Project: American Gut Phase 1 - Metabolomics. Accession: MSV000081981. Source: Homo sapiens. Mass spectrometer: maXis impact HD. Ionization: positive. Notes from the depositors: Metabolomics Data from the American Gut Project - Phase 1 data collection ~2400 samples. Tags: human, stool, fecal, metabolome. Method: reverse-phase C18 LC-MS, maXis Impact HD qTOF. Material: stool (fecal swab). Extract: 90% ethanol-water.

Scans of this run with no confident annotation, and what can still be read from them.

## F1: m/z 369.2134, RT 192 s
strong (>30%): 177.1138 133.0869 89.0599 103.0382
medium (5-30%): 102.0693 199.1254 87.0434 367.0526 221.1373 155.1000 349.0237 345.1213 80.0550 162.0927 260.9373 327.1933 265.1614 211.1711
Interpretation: Reads as magnesium adduct ion (MgC15H36NO5Cl+).

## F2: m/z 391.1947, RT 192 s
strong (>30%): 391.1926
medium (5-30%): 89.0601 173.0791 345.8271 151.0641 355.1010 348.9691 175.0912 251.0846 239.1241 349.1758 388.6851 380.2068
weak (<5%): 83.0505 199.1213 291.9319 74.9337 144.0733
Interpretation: Ion formula probably C16H32NaO9+. This ion alone may not settle the call.

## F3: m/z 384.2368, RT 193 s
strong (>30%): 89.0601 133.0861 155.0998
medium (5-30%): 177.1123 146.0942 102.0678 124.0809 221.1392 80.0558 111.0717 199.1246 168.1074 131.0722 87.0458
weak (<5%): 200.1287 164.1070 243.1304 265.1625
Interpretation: Ion formula probably C20H34NO6+. This scan alone may not settle the call.
Peak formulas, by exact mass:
- 89.0601 C4H9O2+
- 133.0861 C6H13O3+
- 177.1123 C8H17O4+
- 200.1287 C10H18NO3+
- 221.1392 C10H21O5+

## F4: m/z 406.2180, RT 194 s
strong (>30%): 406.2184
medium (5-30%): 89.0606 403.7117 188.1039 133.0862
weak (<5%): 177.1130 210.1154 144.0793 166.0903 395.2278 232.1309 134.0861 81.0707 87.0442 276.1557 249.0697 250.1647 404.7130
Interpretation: Reads as magnesium adduct ion (MgC16H35N4O4Cl+).

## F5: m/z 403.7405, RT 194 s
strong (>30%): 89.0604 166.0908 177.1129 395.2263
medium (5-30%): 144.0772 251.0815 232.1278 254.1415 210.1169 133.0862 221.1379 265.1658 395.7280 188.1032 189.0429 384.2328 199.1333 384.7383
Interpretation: Fragments with one fitting formula: 133.0862 C6H13O3+, 89.0604 C4H9O2+. Often a marker: 133.0862 (polyethylene glycol unit), 89.0604 (polyethylene glycol unit); isomers are possible. Formula: undetermined. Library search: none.

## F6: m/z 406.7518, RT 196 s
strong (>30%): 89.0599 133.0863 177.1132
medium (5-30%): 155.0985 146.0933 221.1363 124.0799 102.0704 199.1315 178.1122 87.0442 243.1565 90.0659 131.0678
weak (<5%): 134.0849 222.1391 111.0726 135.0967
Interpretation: Fragments with one fitting formula: 133.0863 C6H13O3+, 89.0599 C4H9O2+, 87.0442 C4H7O2+. Often a marker: 133.0863 (polyethylene glycol unit), 89.0599 (polyethylene glycol unit); isomers are possible. Formula: undetermined. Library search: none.

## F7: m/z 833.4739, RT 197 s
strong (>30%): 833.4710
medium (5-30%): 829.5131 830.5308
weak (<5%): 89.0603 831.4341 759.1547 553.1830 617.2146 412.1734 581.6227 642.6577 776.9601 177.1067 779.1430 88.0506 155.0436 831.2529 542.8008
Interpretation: Ion formula probably C36H74NaO19+. This ion alone may not settle the call.

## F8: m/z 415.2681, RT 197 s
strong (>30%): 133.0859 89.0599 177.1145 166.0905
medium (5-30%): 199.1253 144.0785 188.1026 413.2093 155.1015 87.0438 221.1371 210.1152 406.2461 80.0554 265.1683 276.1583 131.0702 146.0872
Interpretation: Fragments with one fitting formula: 133.0859 C6H13O3+, 89.0599 C4H9O2+, 87.0438 C4H7O2+. Often a marker: 133.0859 (polyethylene glycol unit), 89.0599 (polyethylene glycol unit); isomers are possible. Formula: undetermined. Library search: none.

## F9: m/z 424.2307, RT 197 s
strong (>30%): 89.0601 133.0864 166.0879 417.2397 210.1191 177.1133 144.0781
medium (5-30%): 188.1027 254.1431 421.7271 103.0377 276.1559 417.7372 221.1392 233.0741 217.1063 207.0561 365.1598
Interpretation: Ion formula probably C22H34NO7+. This scan alone may not settle the call.

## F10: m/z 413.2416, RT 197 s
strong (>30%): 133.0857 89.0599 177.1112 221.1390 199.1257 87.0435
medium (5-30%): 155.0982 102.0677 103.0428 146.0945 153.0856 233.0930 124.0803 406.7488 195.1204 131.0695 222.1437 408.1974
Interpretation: Reads as magnesium adduct ion (MgC15H39N3O6S+).

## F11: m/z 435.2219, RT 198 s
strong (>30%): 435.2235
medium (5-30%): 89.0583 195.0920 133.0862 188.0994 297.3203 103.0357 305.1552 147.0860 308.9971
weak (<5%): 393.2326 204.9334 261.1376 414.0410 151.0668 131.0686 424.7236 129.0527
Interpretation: Fragments with one fitting formula: 133.0862 C6H13O3+. Often a marker: 133.0862 (polyethylene glycol unit); isomers are possible. Formula: undetermined. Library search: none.

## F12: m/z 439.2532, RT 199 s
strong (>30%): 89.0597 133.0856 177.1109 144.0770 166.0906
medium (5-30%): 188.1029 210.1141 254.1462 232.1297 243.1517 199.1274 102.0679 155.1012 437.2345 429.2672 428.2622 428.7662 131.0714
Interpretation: Ion formula probably C20H39O10+. This scan alone may not settle the call.
Peak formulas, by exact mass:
- 89.0597 C4H9O2+
- 133.0856 C6H13O3+
- 177.1109 C8H17O4+

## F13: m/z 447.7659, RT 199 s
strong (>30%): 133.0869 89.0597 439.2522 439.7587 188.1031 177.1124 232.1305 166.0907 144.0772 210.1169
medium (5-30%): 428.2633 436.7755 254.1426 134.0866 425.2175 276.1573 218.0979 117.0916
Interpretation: Fragments with one fitting formula: 117.0916 C6H13O2+, 89.0597 C4H9O2+. Often a marker: 89.0597 (polyethylene glycol unit); isomers are possible. Formula: undetermined. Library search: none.

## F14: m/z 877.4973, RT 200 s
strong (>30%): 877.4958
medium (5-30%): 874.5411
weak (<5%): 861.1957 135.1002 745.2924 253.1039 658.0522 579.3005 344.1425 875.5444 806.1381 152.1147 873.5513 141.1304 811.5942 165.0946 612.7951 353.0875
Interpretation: Ion formula probably C38H78NaO20+. This ion alone may not settle the call.

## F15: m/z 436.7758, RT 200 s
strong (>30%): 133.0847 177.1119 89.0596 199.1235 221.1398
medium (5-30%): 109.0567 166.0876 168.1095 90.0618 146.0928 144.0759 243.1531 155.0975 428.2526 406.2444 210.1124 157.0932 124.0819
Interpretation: Fragments with one fitting formula: 144.0759 C5H10N3O2+, 89.0596 C4H9O2+. Often a marker: 89.0596 (polyethylene glycol unit); isomers are possible. Formula: undetermined. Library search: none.

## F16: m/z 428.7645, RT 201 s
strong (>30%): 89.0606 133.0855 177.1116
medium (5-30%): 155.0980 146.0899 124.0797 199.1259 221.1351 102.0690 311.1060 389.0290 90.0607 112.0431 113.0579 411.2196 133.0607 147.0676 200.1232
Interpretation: Formula: undetermined. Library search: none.

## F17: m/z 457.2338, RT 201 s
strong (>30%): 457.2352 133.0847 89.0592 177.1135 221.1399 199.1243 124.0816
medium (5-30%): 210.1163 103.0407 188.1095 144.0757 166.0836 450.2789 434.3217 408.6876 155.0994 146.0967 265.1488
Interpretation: Fragments with one fitting formula: 146.0967 C10H12N+, 144.0757 C5H10N3O2+, 89.0592 C4H9O2+. Often a marker: 89.0592 (polyethylene glycol unit); isomers are possible. Formula: undetermined. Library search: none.

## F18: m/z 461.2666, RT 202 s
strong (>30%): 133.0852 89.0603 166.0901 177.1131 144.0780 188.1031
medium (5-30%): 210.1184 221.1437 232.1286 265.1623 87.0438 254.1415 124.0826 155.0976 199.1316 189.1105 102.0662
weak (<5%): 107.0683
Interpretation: Fragments with one fitting formula: 89.0603 C4H9O2+, 87.0438 C4H7O2+. Often a marker: 89.0603 (polyethylene glycol unit); isomers are possible. Formula: undetermined. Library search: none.

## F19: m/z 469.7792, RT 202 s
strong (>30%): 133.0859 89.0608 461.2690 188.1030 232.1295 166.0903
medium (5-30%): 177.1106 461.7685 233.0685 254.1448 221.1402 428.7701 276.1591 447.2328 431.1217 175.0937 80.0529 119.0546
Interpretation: Fragments with one fitting formula: 133.0859 C6H13O3+. Often a marker: 133.0859 (polyethylene glycol unit); isomers are possible. Formula: undetermined. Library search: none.

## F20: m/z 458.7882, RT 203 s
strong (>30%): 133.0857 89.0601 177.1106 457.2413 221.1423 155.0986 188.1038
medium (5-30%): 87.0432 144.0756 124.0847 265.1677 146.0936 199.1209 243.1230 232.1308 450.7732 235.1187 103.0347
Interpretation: Fragments with one fitting formula: 144.0756 C5H10N3O2+, 89.0601 C4H9O2+, 87.0432 C4H7O2+. Often a marker: 89.0601 (polyethylene glycol unit); isomers are possible. Formula: undetermined. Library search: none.

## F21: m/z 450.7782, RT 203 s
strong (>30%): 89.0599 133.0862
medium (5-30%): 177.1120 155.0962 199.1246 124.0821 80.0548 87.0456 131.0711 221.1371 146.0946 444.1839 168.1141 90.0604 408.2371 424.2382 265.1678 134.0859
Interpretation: Fragments with one fitting formula: 133.0862 C6H13O3+, 89.0599 C4H9O2+. Often a marker: 133.0862 (polyethylene glycol unit), 89.0599 (polyethylene glycol unit); isomers are possible. Formula: undetermined. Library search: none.

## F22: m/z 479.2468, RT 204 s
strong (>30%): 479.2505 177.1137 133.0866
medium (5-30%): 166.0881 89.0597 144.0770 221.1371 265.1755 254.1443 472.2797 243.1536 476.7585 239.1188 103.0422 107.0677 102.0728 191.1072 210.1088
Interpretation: Fragments with one fitting formula: 133.0866 C6H13O3+, 89.0597 C4H9O2+. Often a marker: 133.0866 (polyethylene glycol unit), 89.0597 (polyethylene glycol unit); isomers are possible. Formula: undetermined. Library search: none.

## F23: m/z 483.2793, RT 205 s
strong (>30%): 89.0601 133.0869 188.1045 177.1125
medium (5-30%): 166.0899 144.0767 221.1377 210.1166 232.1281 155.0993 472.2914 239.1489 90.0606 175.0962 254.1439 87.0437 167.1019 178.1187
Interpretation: Fragments with one fitting formula: 89.0601 C4H9O2+, 87.0437 C4H7O2+. Often a marker: 89.0601 (polyethylene glycol unit); isomers are possible. Formula: undetermined. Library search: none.

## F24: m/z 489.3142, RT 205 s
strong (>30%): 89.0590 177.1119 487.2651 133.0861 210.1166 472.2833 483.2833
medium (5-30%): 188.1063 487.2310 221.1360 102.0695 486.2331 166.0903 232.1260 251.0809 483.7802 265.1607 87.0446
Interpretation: Fragments with one fitting formula: 133.0861 C6H13O3+, 89.0590 C4H9O2+, 87.0446 C4H7O2+. Often a marker: 133.0861 (polyethylene glycol unit), 89.0590 (polyethylene glycol unit); isomers are possible. Formula: undetermined. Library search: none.

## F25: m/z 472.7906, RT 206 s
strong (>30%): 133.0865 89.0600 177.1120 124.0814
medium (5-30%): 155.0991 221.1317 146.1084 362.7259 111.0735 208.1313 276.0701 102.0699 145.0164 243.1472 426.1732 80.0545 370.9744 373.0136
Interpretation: Fragments with one fitting formula: 133.0865 C6H13O3+, 89.0600 C4H9O2+. Often a marker: 133.0865 (polyethylene glycol unit), 89.0600 (polyethylene glycol unit); isomers are possible. Formula: undetermined. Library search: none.
